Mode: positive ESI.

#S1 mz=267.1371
strong (>30%): 133.065 [C9H9O+] 107.049 [C7H7O+]
medium (5-30%): 267.137 [precursor] 173.096 [C12H13O+ (loss of C6H6O)] 159.080 [C11H11O+] 147.080 [C10H11O+] 121.065 [C8H9O+] 108.052
weak (<5%): 211.111 160.083 148.084 145.065 135.081 134.068 107.086 95.085
Assignment: Likely formula C18H18O2 ([M+H]+, ion C18H19O2+). RT = 3.2 min.
Candidates for C18H18O2 [M+H]+, with the chance of each: 4b,5,6,10b,11,12-hexahydrochrysene-2,8-diol, Oc1ccc2c(c1)CCC1c3ccc(O)cc3CCC21 (0.08) | Oc1ccc2c(c1)CCC1(C2)Cc2ccc(O)cc2C1 (0.05) | Oc1ccc2c(c1)CC1(CC2)Cc2ccc(O)cc2C1 (0.04) | none of these (0.83)

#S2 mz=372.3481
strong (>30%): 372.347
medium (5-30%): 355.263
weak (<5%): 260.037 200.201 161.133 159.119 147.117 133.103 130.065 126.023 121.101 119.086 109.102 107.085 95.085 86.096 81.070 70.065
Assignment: Tentative composition C22H46NO3+. This scan alone may not settle the call. RT = 3.3 min

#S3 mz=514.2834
strong (>30%): 353.247 [C24H33O2+] 126.022 [C2H8NO3S+]
medium (5-30%): 479.266 478.262 [C26H40NO5S+ (loss of 2 H2O)] 462.267 354.250 337.251 [C24H33O+] 335.236 [C24H31O+] 243.174 [C17H23O+] 229.158 [C16H21O+] 227.143 [C16H19O+] 225.163 [C17H21+] 213.164 [C16H21+] 211.148 [C16H19+] 208.064 [C7H14NO4S+] 199.148 [C15H19+] 159.117 [C12H15+] 133.101 [C10H13+]
Assignment: [M+H]+ of C26H43NO7S; best candidate, uncertain: 7-oxo-taurodeoxycholate, CC(CCC(=O)NCCS(=O)(=O)O)C1CCC2C3C(=O)CC4CC(O)CCC4(C)C3CC(O)C12C. Class: Steroids and steroid derivatives. RT = 3.3 min.
Candidates for C26H43NO7S [M+H]+, with the chance of each: 7-oxo-taurodeoxycholate, CC(CCC(=O)NCCS(=O)(=O)O)C1CCC2C3C(=O)CC4CC(O)CCC4(C)C3CC(O)C12C (0.50) | none of these (0.50)

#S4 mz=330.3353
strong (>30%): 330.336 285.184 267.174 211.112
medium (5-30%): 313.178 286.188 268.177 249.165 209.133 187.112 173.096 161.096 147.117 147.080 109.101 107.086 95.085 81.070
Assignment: Low-mass fragments fit 109.101 C8H13+, 107.086 C8H11+, 95.085 C7H11+, 81.070 C6H9+. No confident formula. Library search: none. RT = 3.3 min

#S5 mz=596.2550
strong (>30%): 463.270 462.267 [C22H40NO9+] 337.252 [C24H33O+] 319.241 [C24H31+] 209.132 [C16H17+] 126.022 [C2H8NO3S+]
medium (5-30%): 480.278 338.255 320.244 227.178 [C17H23+] 227.143 [C16H19O+] 213.164 [C16H21+] 211.148 [C16H19+] 208.064 [C7H14NO4S+] 199.148 [C15H19+] 185.132 [C14H17+] 159.117 [C12H15+] 107.085 [C8H11+]
Assignment: [M+H]+ of C26H45NO10S2; a weak lead is 3-Sulfocholyltaurine, CC(CCC(=O)NCCS(=O)(=O)O)C1CCC2C3C(O)CC4CC(OS(=O)(=O)O)CCC4(C)C3CC(O)C12C or something close to it. Class: Steroids and steroid derivatives. RT = 3.3 min.
Candidates for C26H45NO10S2 [M+H]+, with the chance of each: 3-Sulfocholyltaurine, CC(CCC(=O)NCCS(=O)(=O)O)C1CCC2C3C(O)CC4CC(OS(=O)(=O)O)CCC4(C)C3CC(O)C12C (0.40) | CC(CCC(=O)NCCS(=O)(=O)O)C1CCC2C3C(OS(=O)(=O)O)CC4CC(O)CCC4(C)C3CC(O)C12C (0.13) | CC(CCC(=O)NCCS(=O)(=O)O)C1CCC2C3C(OS(=O)(=O)O)C(O)C4CC(O)CCC4(C)C3CCC12C (0.06) | none of these (0.41)

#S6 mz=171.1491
strong (>30%): 171.149 [precursor] 89.071 [C3H9N2O+ (loss of C6H10)] 72.045 [C3H6NO+ (loss of C6H13N)]
medium (5-30%): 150.014 148.977 130.968 122.021 83.086 [C6H11+ (loss of C3H8N2O)] 69.071 [C5H9+] 55.055 [C4H7+]
weak (<5%): 125.962 109.102 107.086 95.086 93.070 81.071 [C6H9+ (loss of C3H10N2O)] 79.055 [C6H7+ (loss of C3H12N2O)] 67.055 [C5H7+]
Assignment: [M+H]+ of C9H18N2O; best candidate, uncertain: 3-Cyclohexyl-1,1-dimethylurea, CN(C)C(=O)NC1CCCCC1. RT = 3.3 min.
Candidates for C9H18N2O [M+H]+, with the chance of each: 3-Cyclohexyl-1,1-dimethylurea, CN(C)C(=O)NC1CCCCC1 (0.62) | none of these (0.38)

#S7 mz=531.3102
strong (>30%): 479.265 478.262 [C26H40NO5S+ (loss of 2 H2O + NH3)] 353.247 335.236 126.022 [C2H8NO3S+]
medium (5-30%): 496.273 [C26H42NO6S+ (loss of H2O + NH3)] 480.273 462.266 460.251 [C26H38NO4S+ (loss of H9NO3)] 354.251 337.252 336.239 243.174 [C17H23O+] 229.158 [C16H21O+] 227.143 [C16H19O+] 225.163 [C17H21+] 211.148 [C16H19+] 208.064 [C7H14NO4S+]
Assignment: Tentative composition C26H47N2O7S+. Class: Steroids and steroid derivatives. RT = 3.3 min.
Candidates for C26H43NO7S [M+NH4]+, with the chance of each: CC(CCC(=O)NCCS(=O)(=O)O)C1CCC2C3C(=O)C(O)C4CC(O)CCC4(C)C3CCC12C (in silico) (0.14) | none of these (0.86)

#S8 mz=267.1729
strong (>30%): 267.174 [precursor] 211.112 [C15H15O+ (loss of C4H8)]
medium (5-30%): 249.164 [C19H21+ (loss of H2O)] 233.153 225.127 [C16H17O+ (loss of C3H6)] 212.115 210.137 209.132 [C16H17+ (loss of C3H6O)] 207.117 [C16H15+ (loss of C3H8O)] 193.101 [C15H13+ (loss of C4H10O)] 187.112 [C13H15O+ (loss of C6H8)] 183.117 [C14H15+ (loss of C5H8O)] 181.101 [C14H13+ (loss of C5H10O)] 173.096 [C12H13O+ (loss of C7H10)] 169.101 [C13H13+ (loss of C6H10O)] 107.049 [C7H7O+] 95.085 [C7H11+] 81.070 [C6H9+]
Assignment: Tentative composition C19H23O+. RT = 3.3 min

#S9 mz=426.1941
strong (>30%): 165.091 [C10H13O2+]
medium (5-30%): 426.194 [precursor] 302.182 301.179 [C19H25O3+] 283.168 [C19H23O2+] 208.064 [C7H14NO4S+] 205.123 [C13H17O2+] 203.107 [C13H15O2+] 189.091 [C12H13O2+] 177.091 [C11H13O2+] 166.095 149.096 [C10H13O+] 126.022 [C2H8NO3S+] 125.096 [C8H13O+] 97.101 [C7H13+]
weak (<5%): 273.189 [C15H29O2S+] 273.153 [C14H25O3S+] 109.101 [C8H13+]
Assignment: Likely formula C21H31NO6S ([M+H]+, ion C21H32NO6S+). RT = 3.3 min

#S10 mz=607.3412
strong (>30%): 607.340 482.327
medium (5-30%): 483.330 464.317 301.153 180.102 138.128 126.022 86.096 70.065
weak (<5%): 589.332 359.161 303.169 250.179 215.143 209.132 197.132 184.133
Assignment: Losses from the precursor: H2O to 589.332. Low-mass fragments fit 138.128 C9H16N+, 86.096 C5H12N+, 70.065 C4H8N+. Candidate ion formulas, none certain: C32H51N2O7S+ (score 0.21, explains 100%). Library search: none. RT = 3.3 min

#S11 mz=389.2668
strong (>30%): 353.247 [C24H33O2+ (loss of 2 H2O)] 149.023 [C8H5O3+]
medium (5-30%): 371.258 [C24H35O3+ (loss of H2O)] 354.250 335.237 [C24H31O+ (loss of 3 H2O)] 173.132 [C13H17+] 167.036 161.132 [C12H17+] 159.117 [C12H15+] 147.119 145.103 133.103 119.085 [C9H11+] 107.086 [C8H11+] 95.085 [C7H11+] 81.070 [C6H9+] 71.086 [C5H11+] 57.070 [C4H9+]
Assignment: Likely formula C24H36O4 ([M+H]+, ion C24H37O4+). Class: Steroids and steroid derivatives. RT = 3.4 min.
Candidates for C24H36O4 [M+H]+, with the chance of each: 3,12-Diketocholanic acid, CC(CCC(=O)O)C1CCC2C3CCC4CC(=O)CCC4(C)C3CC(=O)C12C (0.06) | CC(=O)OC1CCC2(C)C(CC=C3C2CCC2(C)C3CCC2C(C)C(=O)O)C1 (0.06) | none of these (0.88)

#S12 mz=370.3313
strong (>30%): 370.331 [precursor]
weak (<5%): 353.247 335.240 216.196 [C12H26NO2+] 211.148 200.201 [C12H26NO+] 159.117 [C12H15+] 157.101 [C12H13+] 147.117 [C11H15+] 145.101 [C11H13+] 135.117 [C10H15+] 133.101 [C10H13+] 109.101 [C8H13+] 107.086 [C8H11+] 95.085 [C7H11+] 81.070 [C6H9+] 69.070 [C5H9+] 60.045 [C2H6NO+]
Assignment: Tentative composition C22H44NO3+. RT = 3.4 min

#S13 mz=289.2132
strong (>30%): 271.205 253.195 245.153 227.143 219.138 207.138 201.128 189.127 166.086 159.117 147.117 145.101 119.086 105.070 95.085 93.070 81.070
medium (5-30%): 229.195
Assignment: Low-mass fragments fit 95.085 C7H11+, 93.070 C7H9+, 81.070 C6H9+. No confident formula. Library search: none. RT = 3.4 min

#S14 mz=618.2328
strong (>30%): 148.004
medium (5-30%): 521.275 520.271 [C26H43NNaO6S+ (loss of H2O4S)] 502.260 485.253 484.249 396.260 395.255 136.076 [C8H10NO+]
weak (<5%): 538.279 [C26H45NNaO7S+ (loss of SO3)] 503.262 359.234 235.111 207.113 120.081 86.096 72.081 70.065 [C4H8N+]
Assignment: [M+Na]+ of C26H45NO10S2; a weak lead is 3-Sulfocholyltaurine, CC(CCC(=O)NCCS(=O)(=O)O)C1CCC2C3C(O)CC4CC(OS(=O)(=O)O)CCC4(C)C3CC(O)C12C or something close to it. Class: Steroids and steroid derivatives. RT = 3.4 min.
Candidates for C26H45NO10S2 [M+Na]+, with the chance of each: 3-Sulfocholyltaurine, CC(CCC(=O)NCCS(=O)(=O)O)C1CCC2C3C(O)CC4CC(OS(=O)(=O)O)CCC4(C)C3CC(O)C12C (0.14) | CC(CCC(=O)NCCS(=O)(=O)O)C1CCC2C3C(OS(=O)(=O)O)CC4CC(O)CCC4(C)C3CC(O)C12C (0.09) | CC(CCC(=O)NCCS(=O)(=O)O)C1CCC2C3C(OS(=O)(=O)O)C(O)C4CC(O)CCC4(C)C3CCC12C (0.07) | none of these (0.70)

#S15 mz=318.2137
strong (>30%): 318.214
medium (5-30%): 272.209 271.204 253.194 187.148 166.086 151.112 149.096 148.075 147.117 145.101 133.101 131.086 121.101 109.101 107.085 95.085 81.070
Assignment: The ion is C20H29O3+. The selected precursor is its M+1 isotope peak. RT = 3.4 min

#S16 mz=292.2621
strong (>30%): 292.262 [precursor] 91.054 [C7H7+]
medium (5-30%): 247.169 229.158 200.201 [C12H26NO+ (loss of C7H8)] 58.066 [C3H8N+]
weak (<5%): 275.163 230.162 211.148 201.204 201.164 173.096 171.117 159.117 [C12H15+] 151.112 [C10H15O+] 95.085 [C7H11+] 92.057 81.070 [C6H9+]
Assignment: Likely formula C19H34NO ([M]+, ion C19H34NO+). RT = 3.4 min.
Candidates for C19H34NO [M]+, with the chance of each: C[N+](C)(CCCCCCCCCCO)Cc1ccccc1 (in silico) (0.17) | none of these (0.83)

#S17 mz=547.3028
strong (>30%): 512.268 [C26H42NO7S+ (loss of H2O + NH3)] 387.252 [C24H35O4+] 126.022 [C2H8NO3S+]
medium (5-30%): 513.271 494.257 [C26H40NO6S+ (loss of 2 H2O + NH3)] 476.245 [C26H38NO5S+ (loss of H9NO3)] 448.251 [C25H38NO4S+ (loss of CH9NO4)] 431.316 [C24H47O4S+] 413.304 [C22H41N2O5+] 388.256 337.250 208.067 [C10H12N2OS+•] 145.101 [C11H13+] 109.101 [C8H13+] 107.085 [C8H11+] 95.085 [C7H11+] 93.070 [C7H9+] 81.070 [C6H9+]
Assignment: Tentative composition C26H47N2O8S+. This ion alone may not settle the call. RT = 3.4 min

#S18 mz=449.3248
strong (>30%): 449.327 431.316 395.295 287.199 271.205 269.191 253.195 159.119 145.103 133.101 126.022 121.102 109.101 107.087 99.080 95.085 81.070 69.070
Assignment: Losses from the precursor: H2O to 431.316, 3 H2O to 395.295. Low-mass fragments fit 133.101 C10H13+, 121.102 C9H13+, 109.101 C8H13+, 95.085 C7H11+, 81.070 C6H9+, 69.070 C5H9+. No confident formula. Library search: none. RT = 3.4 min

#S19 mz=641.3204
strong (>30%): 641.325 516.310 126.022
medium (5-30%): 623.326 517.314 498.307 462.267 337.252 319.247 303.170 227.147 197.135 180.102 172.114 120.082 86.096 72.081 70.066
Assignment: Low-mass fragments fit 86.096 C5H12N+, 72.081 C4H10N+, 70.066 C4H8N+. No confident formula. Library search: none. RT = 3.4 min

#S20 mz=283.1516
strong (>30%): 247.132 [C15H19O3+ (loss of 2 H2O)] 239.179 205.086 [C12H13O3+ (loss of C3H10O2)] 193.086 [C11H13O3+ (loss of C4H10O2)] 151.039 [C8H7O3+] 107.049 [C7H7O+]
medium (5-30%): 267.177 237.165 206.092 135.118 133.067 131.087 107.087 [C8H11+] 95.086 [C7H11+] 93.071 [C7H9+] 83.086 [C6H11+] 81.070 [C6H9+] 69.071 [C5H9+]
Assignment: Likely formula C15H22O5 ([M+H]+, ion C15H23O5+). This scan alone may not settle the call. RT = 3.4 min

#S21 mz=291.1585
strong (>30%): 291.159 [precursor] 245.153 [C16H21O2+ (loss of CH2O2)] 229.158 [C16H21O+ (loss of CH2O3)] 227.143 [C16H19O+ (loss of CH2O2 + H2O)] 166.086 91.054 [C7H7+]
medium (5-30%): 273.153 269.122 246.157 228.146 211.148 [C16H19+ (loss of CH4O4)] 200.201 169.101 [C13H13+] 159.117 [C12H15+] 107.085 [C8H11+] 95.085 [C7H11+] 93.070 [C7H9+] 81.070 [C6H9+]
Assignment: Likely formula C17H22O4 ([M+H]+, ion C17H23O4+). RT = 3.4 min

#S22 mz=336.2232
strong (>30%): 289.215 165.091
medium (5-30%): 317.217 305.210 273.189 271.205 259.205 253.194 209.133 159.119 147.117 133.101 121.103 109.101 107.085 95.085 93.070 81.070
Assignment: Tentative composition C20H31O4+. The selected precursor is its M+1 isotope peak. RT = 3.4 min

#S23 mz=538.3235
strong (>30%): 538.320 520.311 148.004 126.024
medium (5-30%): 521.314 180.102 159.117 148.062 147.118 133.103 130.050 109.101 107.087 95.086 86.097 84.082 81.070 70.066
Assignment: Losses from the precursor: H2O to 520.311. Low-mass fragments fit 159.117 C12H15+, 130.050 C5H8NO3+, 109.101 C8H13+, 95.086 C7H11+, 86.097 C5H12N+, 84.082 C5H10N+, 81.070 C6H9+, 70.066 C4H8N+. No confident formula. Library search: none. RT = 3.4 min

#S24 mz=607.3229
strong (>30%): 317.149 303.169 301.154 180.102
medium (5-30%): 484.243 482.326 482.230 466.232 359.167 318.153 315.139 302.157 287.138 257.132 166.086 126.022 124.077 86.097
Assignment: Low-mass fragments fit 86.097 C5H12N+. No confident formula. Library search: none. RT = 3.5 min

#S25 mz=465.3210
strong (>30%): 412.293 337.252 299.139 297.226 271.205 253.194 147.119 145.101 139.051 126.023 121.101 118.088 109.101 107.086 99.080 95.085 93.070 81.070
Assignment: Low-mass fragments fit 145.101 C11H13+, 121.101 C9H13+, 109.101 C8H13+, 107.086 C8H11+, 95.085 C7H11+, 93.070 C7H9+, 81.070 C6H9+. No confident formula. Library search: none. RT = 3.5 min

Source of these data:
Species: Mus musculus
Instrument: Q-Exactive
Preparation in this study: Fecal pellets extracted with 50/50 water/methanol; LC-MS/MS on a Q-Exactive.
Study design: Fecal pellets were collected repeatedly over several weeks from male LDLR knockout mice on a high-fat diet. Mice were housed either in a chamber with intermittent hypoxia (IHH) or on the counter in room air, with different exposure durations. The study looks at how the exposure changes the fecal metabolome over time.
Sample metadata: treatment: room air control; time: collection 6; setting: On counter; dose: 6 weeks; material: feces; medium: high-fat diet; cage: 7; extract: 50/50 water/methanol; genotype: LDLR knockout; latitude and longitude as deposited: 32.84 N, 117.26 W
Dataset: Mouse Fecal Metabolites
MassIVE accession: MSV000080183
